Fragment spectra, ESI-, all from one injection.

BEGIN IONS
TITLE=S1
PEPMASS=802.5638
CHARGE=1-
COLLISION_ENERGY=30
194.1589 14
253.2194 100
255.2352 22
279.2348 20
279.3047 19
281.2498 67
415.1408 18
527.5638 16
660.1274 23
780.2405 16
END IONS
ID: The ion is C43H81NO10P-. This scan alone may not settle the call. RT 571 s.

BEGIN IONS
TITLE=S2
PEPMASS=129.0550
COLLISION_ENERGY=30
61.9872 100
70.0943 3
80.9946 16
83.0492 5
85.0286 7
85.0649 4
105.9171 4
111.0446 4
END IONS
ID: Ion formula probably C6H9O3-. Much of the strong signal is not assigned to this ion. The spectrum may be mixed. RT 572 s.

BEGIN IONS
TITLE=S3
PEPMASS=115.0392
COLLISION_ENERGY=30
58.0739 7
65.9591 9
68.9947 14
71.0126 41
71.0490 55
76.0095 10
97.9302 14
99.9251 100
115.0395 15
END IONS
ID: The ion is C5H7O3-. RT 573 s.

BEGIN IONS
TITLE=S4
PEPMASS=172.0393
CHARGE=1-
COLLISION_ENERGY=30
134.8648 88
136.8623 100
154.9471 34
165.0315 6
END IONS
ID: Likely inorganic or metal-containing ion. (p = 0.80) The spectrum may be mixed. RT 573 s.

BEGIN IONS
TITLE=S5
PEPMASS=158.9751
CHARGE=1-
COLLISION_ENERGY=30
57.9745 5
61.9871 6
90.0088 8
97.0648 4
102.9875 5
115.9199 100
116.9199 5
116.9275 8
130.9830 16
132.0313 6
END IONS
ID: Likely inorganic or metal-containing ion. (p = 0.80) The spectrum may be mixed. RT 573 s.

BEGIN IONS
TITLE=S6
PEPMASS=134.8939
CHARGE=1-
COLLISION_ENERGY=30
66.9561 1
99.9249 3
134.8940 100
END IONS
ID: Likely inorganic or metal-containing ion. This scan alone may not settle the call. (p = 0.77). RT 574 s.

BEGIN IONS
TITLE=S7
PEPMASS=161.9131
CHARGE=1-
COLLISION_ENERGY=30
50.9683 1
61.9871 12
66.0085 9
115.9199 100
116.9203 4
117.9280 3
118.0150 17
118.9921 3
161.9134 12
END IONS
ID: Likely inorganic or metal-containing ion. (p = 0.80). RT 574 s.

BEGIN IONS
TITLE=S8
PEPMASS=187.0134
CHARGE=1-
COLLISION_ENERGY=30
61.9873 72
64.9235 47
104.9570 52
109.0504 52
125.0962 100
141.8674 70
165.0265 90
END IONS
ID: Likely inorganic or metal-containing ion. This scan alone may not settle the call. (p = 0.78). RT 574 s.

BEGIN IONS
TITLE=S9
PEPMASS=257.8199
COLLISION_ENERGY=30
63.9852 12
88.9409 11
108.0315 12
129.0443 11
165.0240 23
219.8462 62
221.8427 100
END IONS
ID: Likely inorganic or metal-containing ion. This scan alone may not settle the call. (p = 0.78). RT 574 s.

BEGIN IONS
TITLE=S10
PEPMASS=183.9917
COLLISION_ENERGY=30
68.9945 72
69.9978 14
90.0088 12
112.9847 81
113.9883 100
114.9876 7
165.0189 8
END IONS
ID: The ion is C3HF6O2-. The selected precursor is its M+1 isotope peak. (p = 0.97). RT 574 s.

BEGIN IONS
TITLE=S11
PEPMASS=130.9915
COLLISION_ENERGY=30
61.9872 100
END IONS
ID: Likely inorganic or metal-containing ion. This scan alone may not settle the call. (p = 0.74). RT 575 s.

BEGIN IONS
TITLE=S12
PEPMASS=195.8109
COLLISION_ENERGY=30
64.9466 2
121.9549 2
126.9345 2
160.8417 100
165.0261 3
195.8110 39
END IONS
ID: Likely inorganic or metal-containing ion. (p = 0.65). RT 575 s.

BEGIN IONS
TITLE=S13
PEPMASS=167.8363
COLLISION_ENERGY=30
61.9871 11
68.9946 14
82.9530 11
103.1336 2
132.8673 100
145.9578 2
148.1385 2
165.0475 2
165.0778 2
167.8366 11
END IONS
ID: Likely inorganic or metal-containing ion. (p = 0.80). RT 575 s.

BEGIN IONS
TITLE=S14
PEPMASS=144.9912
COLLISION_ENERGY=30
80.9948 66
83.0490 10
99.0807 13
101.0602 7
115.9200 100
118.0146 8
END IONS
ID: Ion formula probably C3HF4O2-. Much of the strong signal is not assigned to this ion. RT 575 s.

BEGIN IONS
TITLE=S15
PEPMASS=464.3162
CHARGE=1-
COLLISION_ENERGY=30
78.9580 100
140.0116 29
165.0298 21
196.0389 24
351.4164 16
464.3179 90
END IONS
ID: Candidate ion formulas, none certain: C23H47NO6P- 0.23. RT 575 s.

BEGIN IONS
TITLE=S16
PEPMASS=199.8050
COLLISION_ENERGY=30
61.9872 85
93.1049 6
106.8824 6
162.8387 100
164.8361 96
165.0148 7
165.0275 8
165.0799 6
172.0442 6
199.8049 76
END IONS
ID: Likely inorganic or metal-containing ion. This scan alone may not settle the call. (p = 0.78). RT 576 s.

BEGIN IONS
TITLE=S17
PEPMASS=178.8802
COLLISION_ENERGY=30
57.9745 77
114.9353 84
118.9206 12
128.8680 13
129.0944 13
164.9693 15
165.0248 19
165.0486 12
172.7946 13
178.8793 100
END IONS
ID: Likely inorganic or metal-containing ion. This scan alone may not settle the call. (p = 0.78). RT 577 s.

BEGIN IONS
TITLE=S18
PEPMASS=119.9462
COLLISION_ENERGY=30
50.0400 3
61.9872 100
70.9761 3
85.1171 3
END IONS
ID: Likely inorganic or metal-containing ion. (p = 0.65). RT 577 s.

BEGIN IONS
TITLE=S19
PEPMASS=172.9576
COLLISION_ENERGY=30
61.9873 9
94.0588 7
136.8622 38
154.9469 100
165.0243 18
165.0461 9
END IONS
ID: Likely inorganic or metal-containing ion. (p = 0.80). RT 578 s.

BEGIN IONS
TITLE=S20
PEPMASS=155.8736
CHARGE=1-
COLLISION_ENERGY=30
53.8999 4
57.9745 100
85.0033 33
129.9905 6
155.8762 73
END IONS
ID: Likely inorganic or metal-containing ion. This scan alone may not settle the call. (p = 0.78). RT 579 s.

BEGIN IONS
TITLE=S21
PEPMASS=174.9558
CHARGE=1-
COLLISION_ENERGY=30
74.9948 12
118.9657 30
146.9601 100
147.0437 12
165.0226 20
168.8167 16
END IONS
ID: Likely inorganic or metal-containing ion. (p = 0.65). RT 579 s.

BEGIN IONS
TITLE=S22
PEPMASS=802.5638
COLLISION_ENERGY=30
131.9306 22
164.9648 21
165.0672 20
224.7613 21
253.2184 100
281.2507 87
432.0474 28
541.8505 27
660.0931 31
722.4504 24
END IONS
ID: Ion formula probably C43H81NO10P-. This scan alone may not settle the call. RT 580 s.

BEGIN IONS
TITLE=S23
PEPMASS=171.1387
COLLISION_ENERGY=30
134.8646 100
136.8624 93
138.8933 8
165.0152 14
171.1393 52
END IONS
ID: Ion formula probably C10H19O2-. Much of the strong signal is not assigned to this ion. The spectrum may be mixed. RT 580 s.

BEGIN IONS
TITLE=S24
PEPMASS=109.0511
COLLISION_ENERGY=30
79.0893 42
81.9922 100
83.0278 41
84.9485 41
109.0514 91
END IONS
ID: Ion formula probably C3H9O4-. This scan alone may not settle the call. Much of the strong signal is not assigned to this ion. RT 581 s.

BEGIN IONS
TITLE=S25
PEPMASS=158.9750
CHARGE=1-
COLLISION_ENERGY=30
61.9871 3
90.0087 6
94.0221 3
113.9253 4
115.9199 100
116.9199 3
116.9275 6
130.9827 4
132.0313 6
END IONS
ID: Likely inorganic or metal-containing ion. (p = 0.80) The spectrum may be mixed. RT 581 s.

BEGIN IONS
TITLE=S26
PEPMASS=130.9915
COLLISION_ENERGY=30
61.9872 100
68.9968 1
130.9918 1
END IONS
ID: Likely inorganic or metal-containing ion. This scan alone may not settle the call. (p = 0.72). RT 582 s.

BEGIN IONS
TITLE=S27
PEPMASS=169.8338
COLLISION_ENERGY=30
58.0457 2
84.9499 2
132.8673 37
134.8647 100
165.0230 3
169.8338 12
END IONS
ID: Likely inorganic or metal-containing ion. This scan alone may not settle the call. (p = 0.78). RT 582 s.

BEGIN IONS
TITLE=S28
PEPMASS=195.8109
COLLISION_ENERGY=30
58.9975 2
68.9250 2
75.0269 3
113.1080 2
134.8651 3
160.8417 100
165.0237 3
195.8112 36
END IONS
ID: Likely inorganic or metal-containing ion. (p = 0.65). RT 582 s.

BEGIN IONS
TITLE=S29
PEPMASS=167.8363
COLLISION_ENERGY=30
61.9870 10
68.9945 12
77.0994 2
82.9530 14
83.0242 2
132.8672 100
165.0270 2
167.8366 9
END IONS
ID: Likely inorganic or metal-containing ion. (p = 0.80). RT 582 s.

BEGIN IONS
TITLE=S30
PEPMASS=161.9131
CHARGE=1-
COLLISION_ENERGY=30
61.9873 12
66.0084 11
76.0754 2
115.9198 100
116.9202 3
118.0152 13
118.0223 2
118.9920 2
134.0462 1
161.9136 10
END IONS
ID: Likely inorganic or metal-containing ion. (p = 0.80). RT 582 s.

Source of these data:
Species: Homo sapiens
Mass spectrometer: Thermo Q Exactive Orbitrap
Material: cultured cells
Strain: T24 bladder cancer cell line
Time: 24 h
Method: negative mode, reversed phase
Treatment: normoxia (control)
Run details: chromatography: Reversed phase; Acquity UPLC HSS T3 (150 x 2.1mm,1.8um)
Project: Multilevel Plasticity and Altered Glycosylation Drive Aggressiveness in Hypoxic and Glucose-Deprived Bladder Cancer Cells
